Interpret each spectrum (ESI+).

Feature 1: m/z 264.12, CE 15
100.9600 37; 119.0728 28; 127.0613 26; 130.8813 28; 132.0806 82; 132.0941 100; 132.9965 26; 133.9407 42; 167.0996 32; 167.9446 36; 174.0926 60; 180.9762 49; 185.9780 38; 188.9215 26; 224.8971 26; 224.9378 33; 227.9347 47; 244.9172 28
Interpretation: No formula scored well. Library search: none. It comes off at 0.3 min.

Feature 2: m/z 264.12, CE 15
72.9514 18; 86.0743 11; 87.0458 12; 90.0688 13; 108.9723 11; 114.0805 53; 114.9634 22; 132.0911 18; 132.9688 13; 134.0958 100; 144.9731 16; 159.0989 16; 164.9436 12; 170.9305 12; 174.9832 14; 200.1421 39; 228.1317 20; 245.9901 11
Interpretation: No formula scored well. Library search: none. It comes off at 1.5 min.

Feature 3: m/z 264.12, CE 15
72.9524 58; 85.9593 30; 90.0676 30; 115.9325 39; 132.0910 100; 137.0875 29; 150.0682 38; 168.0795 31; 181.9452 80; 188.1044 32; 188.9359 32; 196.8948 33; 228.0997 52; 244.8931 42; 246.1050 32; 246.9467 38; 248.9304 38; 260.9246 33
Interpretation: No formula scored well. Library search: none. It comes off at 0.5 min.

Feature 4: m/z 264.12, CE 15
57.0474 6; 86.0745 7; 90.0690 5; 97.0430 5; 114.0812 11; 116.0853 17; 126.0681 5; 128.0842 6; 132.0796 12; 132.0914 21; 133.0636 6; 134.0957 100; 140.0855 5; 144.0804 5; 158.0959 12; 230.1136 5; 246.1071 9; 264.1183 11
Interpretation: No formula scored well. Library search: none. It comes off at 1.4 min.

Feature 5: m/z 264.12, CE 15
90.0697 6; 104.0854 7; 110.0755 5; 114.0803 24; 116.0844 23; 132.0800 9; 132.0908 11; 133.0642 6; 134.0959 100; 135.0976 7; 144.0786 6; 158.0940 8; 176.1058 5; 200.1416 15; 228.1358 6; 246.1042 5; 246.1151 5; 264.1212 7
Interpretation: No formula scored well. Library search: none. It comes off at 1.5 min.

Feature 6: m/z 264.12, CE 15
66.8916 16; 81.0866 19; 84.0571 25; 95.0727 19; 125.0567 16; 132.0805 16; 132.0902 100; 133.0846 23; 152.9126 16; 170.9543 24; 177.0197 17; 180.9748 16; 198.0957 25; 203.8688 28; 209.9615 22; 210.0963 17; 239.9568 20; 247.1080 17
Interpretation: No formula scored well. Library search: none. It comes off at 0.4 min.

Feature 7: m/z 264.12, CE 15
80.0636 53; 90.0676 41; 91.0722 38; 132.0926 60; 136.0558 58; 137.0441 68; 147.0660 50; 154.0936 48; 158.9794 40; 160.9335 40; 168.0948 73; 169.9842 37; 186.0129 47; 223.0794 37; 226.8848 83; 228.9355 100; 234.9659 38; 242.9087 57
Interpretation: No formula scored well. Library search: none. It comes off at 0.1 min.

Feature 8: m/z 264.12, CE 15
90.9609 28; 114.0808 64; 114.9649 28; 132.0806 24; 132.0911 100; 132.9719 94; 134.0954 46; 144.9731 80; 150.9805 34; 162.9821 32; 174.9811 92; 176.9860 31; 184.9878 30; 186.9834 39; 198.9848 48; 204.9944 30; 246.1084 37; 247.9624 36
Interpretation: No formula scored well. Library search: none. It comes off at 1.8 min.

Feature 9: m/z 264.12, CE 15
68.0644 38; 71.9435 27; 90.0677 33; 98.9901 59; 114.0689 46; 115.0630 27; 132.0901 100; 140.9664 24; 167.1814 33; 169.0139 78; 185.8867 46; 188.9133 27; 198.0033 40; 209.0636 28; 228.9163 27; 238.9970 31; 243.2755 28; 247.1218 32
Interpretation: No formula scored well. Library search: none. It comes off at 0.9 min.

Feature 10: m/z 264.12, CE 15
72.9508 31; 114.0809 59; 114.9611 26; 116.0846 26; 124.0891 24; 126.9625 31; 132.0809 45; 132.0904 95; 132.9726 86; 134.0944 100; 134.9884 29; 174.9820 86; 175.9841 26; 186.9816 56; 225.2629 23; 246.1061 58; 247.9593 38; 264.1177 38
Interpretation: No formula scored well. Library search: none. It comes off at 1.7 min.

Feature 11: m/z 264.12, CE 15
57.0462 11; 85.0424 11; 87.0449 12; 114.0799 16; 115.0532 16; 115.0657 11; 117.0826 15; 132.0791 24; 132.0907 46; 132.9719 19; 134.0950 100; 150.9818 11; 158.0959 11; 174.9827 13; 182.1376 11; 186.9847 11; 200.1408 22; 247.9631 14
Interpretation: No formula scored well. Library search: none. It comes off at 1.6 min.

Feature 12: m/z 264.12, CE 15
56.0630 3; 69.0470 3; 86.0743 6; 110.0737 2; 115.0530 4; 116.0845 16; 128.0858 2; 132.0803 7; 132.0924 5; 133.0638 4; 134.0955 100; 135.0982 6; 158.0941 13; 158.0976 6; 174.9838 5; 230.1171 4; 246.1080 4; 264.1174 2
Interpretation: No formula scored well. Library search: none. It comes off at 1.7 min.

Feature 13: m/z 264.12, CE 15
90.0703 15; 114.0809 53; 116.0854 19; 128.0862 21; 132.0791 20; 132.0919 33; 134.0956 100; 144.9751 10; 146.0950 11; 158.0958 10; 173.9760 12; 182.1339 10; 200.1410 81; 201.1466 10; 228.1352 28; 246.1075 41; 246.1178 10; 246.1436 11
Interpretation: No formula scored well. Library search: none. It comes off at 1.5 min.

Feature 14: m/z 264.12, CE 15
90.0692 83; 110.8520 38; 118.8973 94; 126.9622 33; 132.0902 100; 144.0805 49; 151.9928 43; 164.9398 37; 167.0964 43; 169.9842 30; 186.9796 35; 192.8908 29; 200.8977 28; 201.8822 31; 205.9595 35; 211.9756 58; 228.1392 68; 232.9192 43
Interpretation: No formula scored well. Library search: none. It comes off at 0.4 min.

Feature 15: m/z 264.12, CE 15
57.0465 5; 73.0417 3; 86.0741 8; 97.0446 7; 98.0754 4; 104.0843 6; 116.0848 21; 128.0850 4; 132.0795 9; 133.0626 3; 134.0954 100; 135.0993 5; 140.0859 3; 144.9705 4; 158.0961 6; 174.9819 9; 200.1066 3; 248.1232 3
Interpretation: No formula scored well. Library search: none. It comes off at 1.6 min.

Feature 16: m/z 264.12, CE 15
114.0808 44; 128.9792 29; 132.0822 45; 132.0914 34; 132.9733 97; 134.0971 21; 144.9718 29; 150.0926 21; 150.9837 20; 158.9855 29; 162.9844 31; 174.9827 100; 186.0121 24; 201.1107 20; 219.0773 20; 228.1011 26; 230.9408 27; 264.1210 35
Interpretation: No formula scored well. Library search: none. It comes off at 1.8 min.

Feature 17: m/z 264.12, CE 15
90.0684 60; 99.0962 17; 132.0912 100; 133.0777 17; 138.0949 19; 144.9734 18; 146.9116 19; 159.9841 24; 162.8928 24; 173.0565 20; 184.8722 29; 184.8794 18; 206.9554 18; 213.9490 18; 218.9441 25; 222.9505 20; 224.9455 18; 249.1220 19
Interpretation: No formula scored well. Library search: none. It comes off at 0.0 min.

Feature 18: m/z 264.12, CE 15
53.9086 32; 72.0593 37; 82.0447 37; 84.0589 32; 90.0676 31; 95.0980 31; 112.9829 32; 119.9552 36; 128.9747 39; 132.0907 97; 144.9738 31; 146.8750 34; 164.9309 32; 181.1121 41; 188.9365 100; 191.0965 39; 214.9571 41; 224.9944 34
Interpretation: No formula scored well. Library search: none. It comes off at 0.8 min.

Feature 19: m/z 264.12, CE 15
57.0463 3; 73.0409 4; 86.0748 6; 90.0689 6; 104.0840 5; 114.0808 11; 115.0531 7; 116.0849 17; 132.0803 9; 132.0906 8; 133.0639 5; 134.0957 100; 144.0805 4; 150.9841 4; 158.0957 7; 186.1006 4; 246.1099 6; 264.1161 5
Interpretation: No formula scored well. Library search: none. It comes off at 1.4 min.

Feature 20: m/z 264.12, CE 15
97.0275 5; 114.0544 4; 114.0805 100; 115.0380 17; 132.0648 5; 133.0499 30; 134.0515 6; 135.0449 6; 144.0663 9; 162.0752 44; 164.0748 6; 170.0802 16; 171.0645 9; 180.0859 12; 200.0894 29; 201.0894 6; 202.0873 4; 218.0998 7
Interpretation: No formula scored well. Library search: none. It comes off at 1.2 min.

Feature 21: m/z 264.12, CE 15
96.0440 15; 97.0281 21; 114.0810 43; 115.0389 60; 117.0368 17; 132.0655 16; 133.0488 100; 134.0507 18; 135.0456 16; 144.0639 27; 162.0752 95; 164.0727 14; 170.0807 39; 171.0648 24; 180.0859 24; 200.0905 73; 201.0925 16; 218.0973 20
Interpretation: No formula scored well. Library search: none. It comes off at 1.1 min.

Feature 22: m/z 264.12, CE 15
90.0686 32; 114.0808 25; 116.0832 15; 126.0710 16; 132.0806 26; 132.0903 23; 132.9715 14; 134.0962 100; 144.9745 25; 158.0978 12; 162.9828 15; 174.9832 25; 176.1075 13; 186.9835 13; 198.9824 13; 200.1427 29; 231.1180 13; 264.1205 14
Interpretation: No formula scored well. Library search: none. It comes off at 1.6 min.

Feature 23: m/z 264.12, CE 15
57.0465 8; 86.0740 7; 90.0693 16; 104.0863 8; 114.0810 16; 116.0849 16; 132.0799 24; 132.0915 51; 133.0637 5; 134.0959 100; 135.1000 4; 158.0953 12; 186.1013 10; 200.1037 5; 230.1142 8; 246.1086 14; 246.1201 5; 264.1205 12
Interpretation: No formula scored well. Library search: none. It comes off at 1.4 min.

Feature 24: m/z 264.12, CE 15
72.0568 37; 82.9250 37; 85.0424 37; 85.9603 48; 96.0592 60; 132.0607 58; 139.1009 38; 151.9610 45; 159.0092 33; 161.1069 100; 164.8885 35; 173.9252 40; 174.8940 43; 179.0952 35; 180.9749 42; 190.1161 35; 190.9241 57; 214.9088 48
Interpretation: No formula scored well. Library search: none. It comes off at 0.6 min.

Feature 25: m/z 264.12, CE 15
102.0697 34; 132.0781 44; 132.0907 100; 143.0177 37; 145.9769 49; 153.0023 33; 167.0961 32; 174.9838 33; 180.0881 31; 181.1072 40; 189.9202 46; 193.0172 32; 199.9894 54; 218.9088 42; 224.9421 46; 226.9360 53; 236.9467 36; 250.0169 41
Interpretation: No formula scored well. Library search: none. It comes off at 0.5 min.

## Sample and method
Acquired on: Waters SYNAPT G2-S
